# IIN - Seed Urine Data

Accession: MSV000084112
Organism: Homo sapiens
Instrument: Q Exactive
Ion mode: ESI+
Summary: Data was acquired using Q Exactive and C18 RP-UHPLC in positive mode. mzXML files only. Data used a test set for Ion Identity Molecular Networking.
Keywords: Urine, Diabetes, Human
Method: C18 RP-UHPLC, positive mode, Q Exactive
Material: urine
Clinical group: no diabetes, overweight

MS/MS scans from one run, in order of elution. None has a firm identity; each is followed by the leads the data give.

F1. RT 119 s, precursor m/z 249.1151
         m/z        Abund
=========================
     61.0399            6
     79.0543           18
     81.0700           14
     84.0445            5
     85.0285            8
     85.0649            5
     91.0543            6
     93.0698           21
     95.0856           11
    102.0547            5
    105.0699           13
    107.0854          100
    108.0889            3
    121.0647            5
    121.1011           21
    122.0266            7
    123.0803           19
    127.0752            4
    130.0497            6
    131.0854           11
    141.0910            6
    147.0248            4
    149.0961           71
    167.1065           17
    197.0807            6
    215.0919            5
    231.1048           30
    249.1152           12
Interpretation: Neutral losses: H2O to 231.1048. Formula candidates: C11H21O4S+ (84% of fragment height). The first would be C11H20O4S as [M+H]+. Assuming C11H21O4S+: fragment formulas: 231.1048 C11H19O3S+, 167.1065 C10H15O2+, 149.0961 C10H13O+, 141.0910 C8H13O2+, 131.0854 C10H11+, 123.0803 C8H11O+, 121.1011 C9H13+, 121.0647 C8H9O+, 107.0854 C8H11+, 105.0699 C8H9+, 95.0856 C7H11+, 93.0698 C7H9+, 91.0543 C7H7+, 85.0649 C5H9O+, 85.0285 C4H5O2+, 81.0700 C6H9+, 79.0543 C6H7+.

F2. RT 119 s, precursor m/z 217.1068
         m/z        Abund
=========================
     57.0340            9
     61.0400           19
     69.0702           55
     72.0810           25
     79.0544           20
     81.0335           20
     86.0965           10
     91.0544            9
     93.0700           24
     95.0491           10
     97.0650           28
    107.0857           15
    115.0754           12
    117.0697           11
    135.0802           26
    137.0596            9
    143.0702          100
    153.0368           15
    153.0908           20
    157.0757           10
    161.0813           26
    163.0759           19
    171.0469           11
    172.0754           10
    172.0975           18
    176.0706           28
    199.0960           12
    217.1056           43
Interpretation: Ion formula probably C10H17O5+.
Fragment ions: 57.0340: C3H5O+; 69.0702: C5H9+; 79.0544: C6H7+; 81.0335: C5H5O+; 91.0544: C7H7+; 93.0700: C7H9+; 95.0491: C6H7O+; 97.0650: C6H9O+; 107.0857: C8H11+; 115.0754: C6H11O2+; 117.0697: C9H9+; 135.0802: C9H11O+; 137.0596: C8H9O2+; 143.0702: C7H11O3+; 153.0908: C9H13O2+; 161.0813: C7H13O4+; 163.0759: C10H11O2+; 199.0960: C10H15O4+; 217.1056: precursor

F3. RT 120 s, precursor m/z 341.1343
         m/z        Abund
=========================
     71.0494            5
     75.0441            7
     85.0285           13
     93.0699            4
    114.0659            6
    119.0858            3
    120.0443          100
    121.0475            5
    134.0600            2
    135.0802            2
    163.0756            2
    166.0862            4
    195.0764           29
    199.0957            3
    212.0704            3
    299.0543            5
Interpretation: Ion formula probably C15H21N2O7+.
Fragment ions: 71.0494: C4H7O+; 75.0441: C3H7O2+; 85.0285: C4H5O2+; 93.0699: C7H9+; 120.0443: C7H6NO+; 195.0764: C9H11N2O3+
Structure candidates for C15H20N2O7 [M+H]+, most likely first: CC1OC(Nc2ccccc2C(=O)NCC(=O)O)C(O)C(O)C1O (in silico) 0.15; other 0.85

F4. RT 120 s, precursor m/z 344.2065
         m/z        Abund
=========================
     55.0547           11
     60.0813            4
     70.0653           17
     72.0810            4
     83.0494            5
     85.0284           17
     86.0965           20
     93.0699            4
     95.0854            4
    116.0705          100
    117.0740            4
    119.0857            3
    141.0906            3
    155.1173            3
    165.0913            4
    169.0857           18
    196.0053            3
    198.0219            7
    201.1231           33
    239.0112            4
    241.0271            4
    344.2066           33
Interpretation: A weak lead: CAR 10:2;O2, C17H29NO6, [M+H]+.
Fragment ions: 55.0547: C4H7+; 60.0813: C3H10N+; 70.0653: C4H8N+; 72.0810: C4H10N+; 83.0494: C5H7O+; 85.0284: C4H5O2+; 86.0965: C5H12N+; 95.0854: C7H11+; 116.0705: C5H10NO2+; 165.0913: C10H13O2+; 169.0857: C9H13O3+; 344.2066: precursor

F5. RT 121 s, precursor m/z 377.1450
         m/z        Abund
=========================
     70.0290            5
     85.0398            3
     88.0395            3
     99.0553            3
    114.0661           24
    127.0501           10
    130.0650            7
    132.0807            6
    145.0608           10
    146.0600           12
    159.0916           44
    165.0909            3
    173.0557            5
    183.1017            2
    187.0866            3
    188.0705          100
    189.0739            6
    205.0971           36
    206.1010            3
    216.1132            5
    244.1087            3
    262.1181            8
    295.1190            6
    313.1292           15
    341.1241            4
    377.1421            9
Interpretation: Likely NC(CC(=O)O)C(=O)NCC(=O)NC(Cc1c[nH]c2ccccc12)C(=O)O or a close isomer (C17H20N4O6, [M+H]+).
Fragment ions: 70.0290: C3H4NO+; 114.0661: C4H8N3O+; 127.0501: C5H7N2O2+; 130.0650: C9H8N+; 132.0807: C9H10N+; 145.0608: C5H9N2O3+; 146.0600: C9H8NO+; 159.0916: C10H11N2+; 173.0557: C6H9N2O4+; 188.0705: C11H10NO2+; 205.0971: C11H13N2O2+; 216.1132: C12H14N3O+; 262.1181: C13H16N3O3+; 295.1190: C16H15N4O2+; 313.1292: C16H17N4O3+; 377.1421: precursor
Structure candidates for C17H20N4O6 [M+H]+, most likely first: NC(CC(=O)O)C(=O)NCC(=O)NC(Cc1c[nH]c2ccccc12)C(=O)O 0.75; other 0.25

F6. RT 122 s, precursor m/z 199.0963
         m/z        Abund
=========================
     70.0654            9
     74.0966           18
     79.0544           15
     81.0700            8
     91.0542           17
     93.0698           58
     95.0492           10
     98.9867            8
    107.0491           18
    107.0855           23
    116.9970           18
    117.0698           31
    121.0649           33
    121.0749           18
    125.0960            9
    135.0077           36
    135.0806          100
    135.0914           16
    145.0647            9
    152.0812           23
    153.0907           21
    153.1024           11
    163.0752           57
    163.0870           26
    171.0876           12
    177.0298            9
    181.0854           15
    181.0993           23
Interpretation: Likely formula C10H14O4 ([M+H]+, ion C10H15O4+).
Fragment ions: 79.0544: C6H7+; 81.0700: C6H9+; 91.0542: C7H7+; 93.0698: C7H9+; 95.0492: C6H7O+; 107.0491: C7H7O+; 107.0855: C8H11+; 117.0698: C9H9+; 121.0649: C8H9O+; 125.0960: C8H13O+; 135.0806: C9H11O+; 145.0647: C10H9O+; 153.0907: C9H13O2+; 163.0752: C10H11O2+; 181.0854: C10H13O3+

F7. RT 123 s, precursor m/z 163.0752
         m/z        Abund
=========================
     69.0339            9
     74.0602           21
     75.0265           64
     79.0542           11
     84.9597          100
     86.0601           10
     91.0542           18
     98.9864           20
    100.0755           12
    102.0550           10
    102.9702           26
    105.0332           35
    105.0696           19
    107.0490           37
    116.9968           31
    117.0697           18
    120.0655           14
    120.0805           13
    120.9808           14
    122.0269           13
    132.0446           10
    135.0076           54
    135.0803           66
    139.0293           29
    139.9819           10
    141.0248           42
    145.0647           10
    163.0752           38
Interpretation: Neutral losses: CO to 135.0803, CH2O2 to 117.0697. Small ions: 135.0803 C9H11O+, 117.0697 C9H9+, 107.0490 C7H7O+, 105.0696 C8H9+, 100.0755 C5H10NO+, 91.0542 C7H7+, 86.0601 C4H8NO+, 79.0542 C6H7+, 69.0339 C4H5O+.

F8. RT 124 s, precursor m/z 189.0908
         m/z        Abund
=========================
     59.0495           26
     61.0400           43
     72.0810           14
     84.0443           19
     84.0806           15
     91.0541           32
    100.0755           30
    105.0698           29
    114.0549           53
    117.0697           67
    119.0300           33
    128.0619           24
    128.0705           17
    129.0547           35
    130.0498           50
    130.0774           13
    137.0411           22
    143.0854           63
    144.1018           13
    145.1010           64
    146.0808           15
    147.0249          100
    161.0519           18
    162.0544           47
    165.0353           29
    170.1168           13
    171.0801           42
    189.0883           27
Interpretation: Neutral losses: H2O to 171.0801, CO2 to 145.1010, CH2O2 to 143.0854. Small ions: 145.1010 C11H13+, 143.0854 C11H11+, 117.0697 C9H9+, 105.0698 C8H9+, 91.0541 C7H7+, 84.0806 C5H10N+, 72.0810 C4H10N+, 59.0495 C3H7O+.

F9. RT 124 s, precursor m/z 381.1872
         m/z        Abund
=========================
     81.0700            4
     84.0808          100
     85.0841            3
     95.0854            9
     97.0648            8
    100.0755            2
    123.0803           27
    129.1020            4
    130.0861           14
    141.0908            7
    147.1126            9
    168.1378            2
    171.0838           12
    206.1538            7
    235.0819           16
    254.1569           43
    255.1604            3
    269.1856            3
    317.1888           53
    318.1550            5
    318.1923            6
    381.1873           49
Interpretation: Small ions: 147.1126 C6H15N2O2+, 141.0908 C8H13O2+, 130.0861 C6H12NO2+, 123.0803 C8H11O+, 97.0648 C6H9O+, 95.0854 C7H11+, 84.0808 C5H10N+. Formula candidates: C16H33N2O4S2+ (95% of fragment height).

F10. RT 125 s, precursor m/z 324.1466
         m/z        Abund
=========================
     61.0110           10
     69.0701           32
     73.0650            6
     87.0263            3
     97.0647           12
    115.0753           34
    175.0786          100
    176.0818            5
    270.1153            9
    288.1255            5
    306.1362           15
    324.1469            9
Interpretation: Neutral losses: H2O to 306.1362. Formula candidates: C13H26NO6S+ (89% of fragment height). The first would be C13H25NO6S as [M+H]+. Assuming C13H26NO6S+: assigned ions: 306.1362 C13H24NO5S+, 288.1255 C13H22NO4S+, 270.1153 C13H20NO3S+, 175.0786 C8H15O2S+, 115.0753 C6H11O2+, 97.0647 C6H9O+, 73.0650 C4H9O+, 69.0701 C5H9+, 61.0110 C2H5S+.

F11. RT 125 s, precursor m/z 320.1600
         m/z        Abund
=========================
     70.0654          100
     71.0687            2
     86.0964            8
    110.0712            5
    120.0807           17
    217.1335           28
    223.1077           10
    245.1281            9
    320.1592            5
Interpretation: Likely Pro-Phe-Gly, O=C(O)CNC(=O)C(Cc1ccccc1)NC(=O)C1CCCN1 or a close isomer (C16H21N3O4, [M+H]+). Likely class: Polypeptides.
Fragment ions: 70.0654: C4H8N+; 86.0964: C5H12N+; 110.0712: C5H8N3+; 120.0807: C8H10N+; 217.1335: C13H17N2O+; 223.1077: C11H15N2O3+; 245.1281: C14H17N2O2+; 320.1592: precursor
Structure candidates for C16H21N3O4 [M+H]+, most likely first: Pro-Phe-Gly, O=C(O)CNC(=O)C(Cc1ccccc1)NC(=O)C1CCCN1 0.78; other 0.22

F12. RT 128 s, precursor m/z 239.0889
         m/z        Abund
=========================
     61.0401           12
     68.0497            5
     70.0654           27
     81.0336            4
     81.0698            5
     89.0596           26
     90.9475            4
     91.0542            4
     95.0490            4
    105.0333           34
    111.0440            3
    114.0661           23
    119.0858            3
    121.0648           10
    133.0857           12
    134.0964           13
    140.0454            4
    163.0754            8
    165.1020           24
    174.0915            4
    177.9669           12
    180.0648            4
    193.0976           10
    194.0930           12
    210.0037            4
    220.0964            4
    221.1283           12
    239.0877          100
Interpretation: Small ions: 165.1020 C9H13N2O+, 140.0454 C5H6N3O2+, 134.0964 C9H12N+, 133.0857 C6H13O3+, 114.0661 C4H8N3O+, 111.0440 C6H7O2+, 95.0490 C6H7O+, 89.0596 C4H9O2+, 81.0698 C6H9+, 81.0336 C5H5O+, 70.0654 C4H8N+, 68.0497 C4H6N+.

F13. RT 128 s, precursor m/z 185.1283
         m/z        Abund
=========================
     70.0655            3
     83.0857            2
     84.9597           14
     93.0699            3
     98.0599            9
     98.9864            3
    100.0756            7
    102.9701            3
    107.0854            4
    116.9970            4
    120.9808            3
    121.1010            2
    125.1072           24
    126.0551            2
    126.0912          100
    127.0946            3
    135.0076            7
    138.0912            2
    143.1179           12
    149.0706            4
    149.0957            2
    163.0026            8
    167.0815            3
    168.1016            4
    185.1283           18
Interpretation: Likely formula C9H16N2O2 ([M+H]+, ion C9H17N2O2+).
Fragment ions: 98.0599: C5H8NO+; 100.0756: C5H10NO+; 107.0854: C8H11+; 125.1072: C7H13N2+; 126.0912: C7H12NO+; 143.1179: C7H15N2O+; 185.1283: precursor
Structure candidates for C9H16N2O2 [M+H]+, most likely first: N-[3-(2-oxopyrrolidin-1-yl)propyl]acetamide, CC(=O)NCCCN1CCCC1=O 0.26; other 0.74

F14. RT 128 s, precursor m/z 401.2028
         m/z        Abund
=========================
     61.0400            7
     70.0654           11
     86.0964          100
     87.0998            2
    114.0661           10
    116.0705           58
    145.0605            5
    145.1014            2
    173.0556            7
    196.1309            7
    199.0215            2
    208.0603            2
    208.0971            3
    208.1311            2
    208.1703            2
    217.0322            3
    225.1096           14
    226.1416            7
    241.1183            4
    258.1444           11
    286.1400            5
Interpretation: Likely formula C17H28N4O7 ([M+H]+, ion C17H29N4O7+).
Fragment ions: 70.0654: C4H8N+; 86.0964: C5H12N+; 114.0661: C4H8N3O+; 116.0705: C5H10NO2+; 145.0605: C5H9N2O3+; 173.0556: C6H9N2O4+; 258.1444: C11H20N3O4+; 286.1400: C12H20N3O5+

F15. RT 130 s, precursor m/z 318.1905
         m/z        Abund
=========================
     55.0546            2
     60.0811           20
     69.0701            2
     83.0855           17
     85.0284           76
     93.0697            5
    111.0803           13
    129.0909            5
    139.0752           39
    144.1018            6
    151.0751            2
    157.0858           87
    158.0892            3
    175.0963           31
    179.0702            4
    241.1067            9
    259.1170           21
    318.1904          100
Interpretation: A weak lead: CAR 8:1;O2, C15H27NO6, [M+H]+.
Fragment ions: 60.0811: C3H10N+; 83.0855: C6H11+; 85.0284: C4H5O2+; 93.0697: C7H9+; 111.0803: C7H11O+; 129.0909: C7H13O2+; 139.0752: C8H11O2+; 144.1018: C7H14NO2+; 157.0858: C8H13O3+; 175.0963: C8H15O4+; 241.1067: C12H17O5+; 259.1170: C12H19O6+; 318.1904: precursor
